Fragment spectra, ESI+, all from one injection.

dict(spectrum_id="F1", precursor_mz=86.0605, charge_state="1+", ce=57, m_z=[68.0501, 69.0341, 69.0704, 86.0605], int=[12, 77, 6, 1000], annotation=["C4H6N+ loss of H2O", "C4H5O+ loss of NH3", "", "C4H8NO+ (precursor)"])
Assignment: [M+H]+ of C4H7NO; a weak lead is 2-Pyrrolidinone, OC1=NCCC1 or something close to it. Eluted at 32 s.
Possible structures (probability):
  2-Pyrrolidinone, OC1=NCCC1 as [M+H]+ (0.44)
  gamma-Aminobutyric acid, NCCCC(=O)O as [M+H-H2O]+ (0.05)
  not listed (0.51)

dict(spectrum_id="F2", precursor_mz=93.0373, charge_state="1+", ce=57, m_z=[59.9670, 65.0061, 93.0373], int=[80, 1000, 537], annotation=["", "CH5OS+ loss of C2H4", "C3H9OS+ (precursor)"])
Assignment: Tentatively 1-methylsulfinylethane, CCS(C)=O (C3H8OS, [M+H]+). Eluted at 30 s.
Possible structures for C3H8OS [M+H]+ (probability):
  1-methylsulfinylethane, CCS(C)=O (0.51)
  not listed (0.49)

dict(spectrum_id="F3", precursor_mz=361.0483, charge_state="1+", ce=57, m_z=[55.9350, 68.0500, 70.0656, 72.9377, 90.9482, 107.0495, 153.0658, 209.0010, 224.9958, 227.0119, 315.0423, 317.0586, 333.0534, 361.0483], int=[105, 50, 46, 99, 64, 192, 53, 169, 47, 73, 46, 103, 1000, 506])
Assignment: Likely iron adduct ion: FeC15H17N2O5+. Eluted at 34 s.

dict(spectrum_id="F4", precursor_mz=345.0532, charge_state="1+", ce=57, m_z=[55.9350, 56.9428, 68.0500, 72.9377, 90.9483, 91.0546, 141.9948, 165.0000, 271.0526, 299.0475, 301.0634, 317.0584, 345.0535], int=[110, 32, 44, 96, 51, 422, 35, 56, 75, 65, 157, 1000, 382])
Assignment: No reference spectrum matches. No confident formula. Losses from the precursor: CO to 317.0584, CO2 to 301.0634. Small ions: 91.0546 C7H7+. Eluted at 27 s.

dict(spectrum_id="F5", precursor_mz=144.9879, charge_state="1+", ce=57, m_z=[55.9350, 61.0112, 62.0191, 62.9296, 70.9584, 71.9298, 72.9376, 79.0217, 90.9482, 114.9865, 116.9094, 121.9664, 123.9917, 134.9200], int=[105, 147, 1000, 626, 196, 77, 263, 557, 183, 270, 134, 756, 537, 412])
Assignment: Reads as inorganic or metal-containing ion. Eluted at 34 s.

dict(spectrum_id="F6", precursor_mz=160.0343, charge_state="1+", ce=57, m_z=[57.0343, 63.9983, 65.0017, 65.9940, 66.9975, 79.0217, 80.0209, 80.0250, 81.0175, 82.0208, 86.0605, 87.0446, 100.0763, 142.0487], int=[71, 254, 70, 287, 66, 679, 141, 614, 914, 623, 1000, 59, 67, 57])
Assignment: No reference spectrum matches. No confident formula. Eluted at 36 s.

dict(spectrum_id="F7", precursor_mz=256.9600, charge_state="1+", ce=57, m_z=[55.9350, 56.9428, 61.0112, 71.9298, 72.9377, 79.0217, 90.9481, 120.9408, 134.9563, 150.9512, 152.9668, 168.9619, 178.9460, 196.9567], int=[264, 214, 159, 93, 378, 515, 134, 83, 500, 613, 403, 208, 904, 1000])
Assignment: Reads as inorganic or metal-containing ion. Eluted at 38 s.

dict(spectrum_id="F8", precursor_mz=105.0371, ce=57, m_z=[62.9905, 65.0061, 72.0033, 73.0112, 88.0346, 90.0138, 105.0372], int=[80, 267, 30, 246, 589, 396, 1000], annotation=["CH3OS+ loss of C3H6", "CH5OS+ loss of C3H4", "", "C3H5S+ loss of CH4O", "", "", "C4H9OS+ (precursor)"])
Assignment: Likely formula C4H8OS ([M+H]+, ion C4H9OS+). Eluted at 27 s.

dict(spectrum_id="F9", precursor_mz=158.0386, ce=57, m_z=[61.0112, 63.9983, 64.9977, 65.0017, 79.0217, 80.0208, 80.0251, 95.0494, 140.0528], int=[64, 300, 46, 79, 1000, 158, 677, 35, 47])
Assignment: Composition C4H13O2S2+; not identified further. The selected precursor is its M+1 isotope peak. Eluted at 35 s.

dict(spectrum_id="F10", precursor_mz=154.0864, ce=57, m_z=[55.0549, 56.0501, 84.0813, 93.0577, 108.0811, 126.0916, 136.0759, 154.0864], int=[32, 63, 1000, 39, 148, 461, 506, 530], annotation=["", "C3H6N+ loss of C5H6O2", "C5H10N+ loss of C3H2O2", "", "C7H10N+ loss of CH2O2", "C7H12NO+ loss of CO", "C8H10NO+ loss of H2O", "C8H12NO2+ (precursor)"])
Assignment: Likely formula C8H11NO2 ([M+H]+, ion C8H12NO2+). Eluted at 38 s.

dict(spectrum_id="F11", precursor_mz=178.0896, ce=57, m_z=[55.9349, 56.0501, 56.9428, 61.0111, 72.9376, 79.0216, 90.9482, 100.0761, 133.9594, 134.9565, 150.9512, 152.9669, 168.9617, 178.0864], int=[83, 66, 66, 55, 100, 203, 47, 1000, 92, 98, 155, 104, 77, 43], annotation=["", "C3H6N+", "", "C2H5S+", "", "C2H7OS+ loss of C5H9NO", "", "C5H10NO+ loss of C2H6OS", "", "", "", "", "", ""])
Assignment: Likely formula C7H15NO2S ([M+H]+, ion C7H16NO2S+). A better scan would help confirm this. Eluted at 35 s.

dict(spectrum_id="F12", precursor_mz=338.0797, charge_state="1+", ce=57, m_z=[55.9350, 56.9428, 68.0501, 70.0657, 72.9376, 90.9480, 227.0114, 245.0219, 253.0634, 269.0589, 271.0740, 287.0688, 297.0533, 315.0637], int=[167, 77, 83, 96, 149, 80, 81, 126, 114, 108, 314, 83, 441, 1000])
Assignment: Likely iron adduct ion: FeC13H20N3O4+. Eluted at 28 s.

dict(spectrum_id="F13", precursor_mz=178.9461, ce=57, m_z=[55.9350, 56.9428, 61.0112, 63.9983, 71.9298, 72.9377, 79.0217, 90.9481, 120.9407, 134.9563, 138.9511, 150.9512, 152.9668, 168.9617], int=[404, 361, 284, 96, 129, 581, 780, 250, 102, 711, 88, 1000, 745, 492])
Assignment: Reads as inorganic or metal-containing ion. Eluted at 33 s.

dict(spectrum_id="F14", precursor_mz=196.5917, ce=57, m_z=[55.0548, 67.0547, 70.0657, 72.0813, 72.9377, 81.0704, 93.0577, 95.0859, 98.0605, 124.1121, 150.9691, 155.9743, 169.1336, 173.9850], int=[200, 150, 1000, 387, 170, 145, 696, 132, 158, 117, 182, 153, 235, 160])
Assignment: Reads as multiply charged ion. Another ion of the same compound would help confirm this. The spectrum may be mixed. Eluted at 30 s.

dict(spectrum_id="F15", precursor_mz=198.1852, ce=57, m_z=[55.0548, 57.0705, 69.0704, 70.0657, 71.0690, 72.0813, 73.0847, 83.0860, 97.1016, 99.0639, 100.0762, 153.1017, 170.1372, 198.1854], int=[73, 24, 39, 113, 72, 54, 27, 31, 17, 17, 17, 27, 47, 1000], annotation=["C4H7+", "C4H9+", "C5H9+", "C4H8N+", "", "C4H10N+", "", "C6H11+", "C7H13+", "", "C5H10NO+ loss of C7H14", "", "", "C12H24NO+ (precursor)"])
Assignment: Tentatively Azacyclotridecan-2-one, O=C1CCCCCCCCCCCN1 (C12H23NO, [M+H]+). Eluted at 27 s.
Possible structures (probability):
  Azacyclotridecan-2-one, O=C1CCCCCCCCCCCN1 as [M+H]+ (0.59)
  5-aminododecanoic acid, CCCCCCCC(N)CCCC(=O)O as [M+H-H2O]+ (0.03)
  not listed (0.38)

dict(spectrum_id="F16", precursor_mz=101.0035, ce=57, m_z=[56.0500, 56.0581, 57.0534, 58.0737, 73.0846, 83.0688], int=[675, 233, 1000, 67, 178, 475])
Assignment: Best ion formula, uncertain: C2H6NaOS+. Another ion of the same compound would help confirm this. Eluted at 35 s.

dict(spectrum_id="F17", precursor_mz=96.0448, ce=57, m_z=[68.0500, 78.0343, 96.0448], int=[64, 7, 1000], annotation=["C4H6N+ loss of CO", "C5H4N+ loss of H2O", "C5H6NO+ (precursor)"])
Assignment: Composition C5H6NO+; not identified further. May be an in-source fragment. Eluted at 33 s.

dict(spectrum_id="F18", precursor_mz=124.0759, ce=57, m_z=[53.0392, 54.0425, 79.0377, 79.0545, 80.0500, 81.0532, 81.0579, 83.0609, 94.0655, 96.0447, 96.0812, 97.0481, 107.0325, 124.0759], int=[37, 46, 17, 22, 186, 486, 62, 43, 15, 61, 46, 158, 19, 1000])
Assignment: Likely formula C7H9NO ([M+H]+, ion C7H10NO+). The spectrum may be mixed. Eluted at 38 s.

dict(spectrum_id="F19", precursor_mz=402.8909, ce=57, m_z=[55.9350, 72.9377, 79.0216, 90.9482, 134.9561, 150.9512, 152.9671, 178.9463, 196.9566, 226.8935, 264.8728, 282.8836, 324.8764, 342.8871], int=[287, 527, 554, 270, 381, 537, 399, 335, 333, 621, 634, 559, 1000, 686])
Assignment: Reads as inorganic or metal-containing ion. Eluted at 36 s.

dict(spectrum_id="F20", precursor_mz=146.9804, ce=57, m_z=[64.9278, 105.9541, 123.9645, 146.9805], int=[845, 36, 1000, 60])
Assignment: Reads as inorganic or metal-containing ion. Eluted at 30 s.

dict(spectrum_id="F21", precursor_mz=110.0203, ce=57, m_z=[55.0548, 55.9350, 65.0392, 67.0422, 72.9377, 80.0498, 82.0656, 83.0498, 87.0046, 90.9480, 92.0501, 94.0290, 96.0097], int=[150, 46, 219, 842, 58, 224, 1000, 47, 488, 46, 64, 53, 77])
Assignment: Likely magnesium adduct ion: MgC2H4N3O+. A better scan would help confirm this. Eluted at 30 s.

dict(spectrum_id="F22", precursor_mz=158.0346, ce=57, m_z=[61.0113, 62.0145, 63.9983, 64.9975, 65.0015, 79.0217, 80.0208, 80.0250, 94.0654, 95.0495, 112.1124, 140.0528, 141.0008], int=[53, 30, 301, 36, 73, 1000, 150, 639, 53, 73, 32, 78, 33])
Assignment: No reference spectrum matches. No confident formula. Small ions: 95.0495 C6H7O+, 80.0250 C3H2N3+. The spectrum may be mixed. Eluted at 34 s.

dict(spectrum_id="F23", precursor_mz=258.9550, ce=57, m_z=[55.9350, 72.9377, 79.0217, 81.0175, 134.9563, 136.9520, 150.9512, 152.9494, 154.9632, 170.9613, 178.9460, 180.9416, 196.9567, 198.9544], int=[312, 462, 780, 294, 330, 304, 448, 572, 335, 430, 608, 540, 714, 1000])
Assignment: Reads as inorganic or metal-containing ion. Eluted at 37 s.

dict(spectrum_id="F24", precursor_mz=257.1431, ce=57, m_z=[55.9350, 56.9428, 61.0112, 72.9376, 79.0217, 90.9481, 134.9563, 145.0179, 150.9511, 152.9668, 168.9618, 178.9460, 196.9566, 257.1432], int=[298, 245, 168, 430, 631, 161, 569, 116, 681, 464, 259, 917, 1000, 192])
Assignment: Reads as inorganic or metal-containing ion. The spectrum may be mixed. Eluted at 35 s.

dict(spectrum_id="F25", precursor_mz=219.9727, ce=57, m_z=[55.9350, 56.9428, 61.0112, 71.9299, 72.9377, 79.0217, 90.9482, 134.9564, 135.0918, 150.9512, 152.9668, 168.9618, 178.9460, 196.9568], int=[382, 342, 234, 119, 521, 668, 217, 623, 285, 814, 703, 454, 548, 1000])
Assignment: Reads as inorganic or metal-containing ion. Eluted at 33 s.

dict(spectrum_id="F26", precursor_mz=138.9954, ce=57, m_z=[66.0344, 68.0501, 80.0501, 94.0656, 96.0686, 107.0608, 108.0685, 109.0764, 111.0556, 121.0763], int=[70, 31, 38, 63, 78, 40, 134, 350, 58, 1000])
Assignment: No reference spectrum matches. No confident formula. The spectrum may be mixed. Eluted at 31 s.

dict(spectrum_id="F27", precursor_mz=96.0448, ce=57, m_z=[68.0501, 78.0343, 96.0448], int=[67, 7, 1000], annotation=["C4H6N+ loss of CO", "C5H4N+ loss of H2O", "C5H6NO+ (precursor)"])
Assignment: Tentatively 3-hydroxypyridine, Oc1cccnc1 (C5H5NO, [M+H]+). Eluted at 28 s.
Possible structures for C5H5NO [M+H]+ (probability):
  3-hydroxypyridine, Oc1cccnc1 (0.52)
  4-Pyridinol, O=c1cc[nH]cc1 (0.10)
  not listed (0.38)

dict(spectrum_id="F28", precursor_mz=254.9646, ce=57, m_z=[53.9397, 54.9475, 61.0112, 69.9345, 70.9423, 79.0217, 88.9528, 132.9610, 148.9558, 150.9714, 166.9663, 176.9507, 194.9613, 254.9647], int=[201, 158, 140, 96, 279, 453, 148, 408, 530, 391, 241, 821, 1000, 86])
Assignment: Reads as inorganic or metal-containing ion. Eluted at 35 s.

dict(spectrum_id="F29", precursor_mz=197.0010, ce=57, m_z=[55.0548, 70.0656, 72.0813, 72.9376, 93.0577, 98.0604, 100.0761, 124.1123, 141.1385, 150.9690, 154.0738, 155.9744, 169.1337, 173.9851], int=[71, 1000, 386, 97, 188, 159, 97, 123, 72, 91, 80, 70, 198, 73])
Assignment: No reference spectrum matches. No confident formula. The spectrum may be mixed. Eluted at 31 s.

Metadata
MS platform: Thermo Q Exactive HF hybrid Orbitrap
Sample metadata: run type: medium control; dose: 20 µM; treatment: Linopirdinedihydrochloride; material: bacterial growth medium; medium: Brain Heart Infusion; chromatography: HILIC; ACQUITY UPLC BEH Amide (150 x 2.1mm,1.7um)
Study: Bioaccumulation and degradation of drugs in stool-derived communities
